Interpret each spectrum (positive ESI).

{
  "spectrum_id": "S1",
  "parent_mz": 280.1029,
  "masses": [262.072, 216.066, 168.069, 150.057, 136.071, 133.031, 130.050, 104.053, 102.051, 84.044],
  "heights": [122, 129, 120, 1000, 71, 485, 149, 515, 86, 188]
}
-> Fragments with one fitting formula: 130.050 C5H8NO3+. Tentative formulas, best first: C11H22NO3S2+, score 0.14. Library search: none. Eluted at 0.8 min.

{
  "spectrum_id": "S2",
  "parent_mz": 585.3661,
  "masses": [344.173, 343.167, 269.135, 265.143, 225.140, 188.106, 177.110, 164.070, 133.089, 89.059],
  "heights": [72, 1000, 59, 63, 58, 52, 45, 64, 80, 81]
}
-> Fragments with one fitting formula: 89.059 C4H9O2+. Tentative formulas, best first: C30H54N2O7P+, score 0.10. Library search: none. Eluted at 3.8 min.

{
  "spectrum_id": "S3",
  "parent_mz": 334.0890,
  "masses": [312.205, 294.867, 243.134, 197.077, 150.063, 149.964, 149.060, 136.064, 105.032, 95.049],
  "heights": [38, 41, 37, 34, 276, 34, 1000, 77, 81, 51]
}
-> Tentative formulas, best first: C12H20N3O4S2+, score 0.09. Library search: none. Eluted at 1.3 min.

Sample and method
Sample origin: Homo sapiens
Instrument: impact
Time: day 6
Material: feces
Method: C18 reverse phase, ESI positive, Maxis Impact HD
Clinical group: healthy
Extract: ethanol-water (9:1)
Title: Malawi Legume Study
Repository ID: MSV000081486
